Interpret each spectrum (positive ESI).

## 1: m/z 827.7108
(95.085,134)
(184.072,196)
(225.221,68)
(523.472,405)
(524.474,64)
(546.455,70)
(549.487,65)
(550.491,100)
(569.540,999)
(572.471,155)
Ion formula C51H96NaO6+; adduct and structure open. This scan alone may not settle the call. Much of the strong signal is not assigned to this ion. Retention 2520 s.

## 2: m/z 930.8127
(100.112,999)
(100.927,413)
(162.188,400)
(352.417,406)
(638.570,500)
Ion formula probably C58H108NO7+. (p = 0.64). Retention 2524 s.
Peaks: 638.570 C39H76NO5+

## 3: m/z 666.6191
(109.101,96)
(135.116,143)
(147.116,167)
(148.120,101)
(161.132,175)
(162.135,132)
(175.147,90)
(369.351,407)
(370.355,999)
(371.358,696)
Ion formula C45H80NO2+; adduct and structure open. Retention 2525 s.

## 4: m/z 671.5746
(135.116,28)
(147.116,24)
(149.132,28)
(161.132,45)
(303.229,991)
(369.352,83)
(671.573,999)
Tentatively the lipid CE 18:2 (C45H76O2, [M+Na]+). (p = 0.58). Retention 2525 s.
Peaks: 671.573 C45H76NaO2+ (precursor) | 369.352 C27H45+ | 303.229 C18H32NaO2+ | 161.132 C12H17+

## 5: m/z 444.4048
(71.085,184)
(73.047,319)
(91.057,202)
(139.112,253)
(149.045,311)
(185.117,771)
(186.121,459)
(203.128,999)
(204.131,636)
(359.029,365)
C26H54NO4+; most likely C26H50O4 as [M+NH4]+. No structure assigned. Much of the strong signal is not assigned to this ion. Retention 2525 s.

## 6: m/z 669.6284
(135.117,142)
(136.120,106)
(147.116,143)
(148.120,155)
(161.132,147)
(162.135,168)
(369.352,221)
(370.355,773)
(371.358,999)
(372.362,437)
Fragments with one fitting formula: 161.132 C12H17+, 147.116 C11H15+, 135.117 C10H15+. No confident formula. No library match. Retention 2527 s.

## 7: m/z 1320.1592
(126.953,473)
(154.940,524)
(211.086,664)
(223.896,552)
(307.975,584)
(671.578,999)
Ion formula C90H152NaO4+; adduct and structure open. This ion alone may not settle the call. Much of the strong signal is not assigned to this ion. Retention 2528 s.

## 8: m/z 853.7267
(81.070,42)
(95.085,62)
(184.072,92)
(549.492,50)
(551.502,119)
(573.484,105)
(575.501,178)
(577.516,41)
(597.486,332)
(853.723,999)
C53H98NaO6+; most likely C53H98O6 as [M+Na]+. No structure assigned. This scan alone may not settle the call. (p = 0.88). Retention 2529 s.
Peaks: 853.723 C53H98NaO6+ (precursor) | 597.486 C37H66NaO4+ | 551.502 C35H67O4+ | 184.072 C9H12O4+• | 95.085 C7H11+ | 81.070 C6H9+

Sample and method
Species: Homo sapiens
Acquired on: Orbitrap Eclipse
Preparation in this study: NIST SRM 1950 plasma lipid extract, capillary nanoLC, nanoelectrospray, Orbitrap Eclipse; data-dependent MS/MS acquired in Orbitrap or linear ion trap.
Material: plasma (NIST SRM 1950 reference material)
Study: Maximizing MS/MS Acquisition for Lipidomics Using Capillary Separation and Orbitrap Tribrid Mass Spectrometer
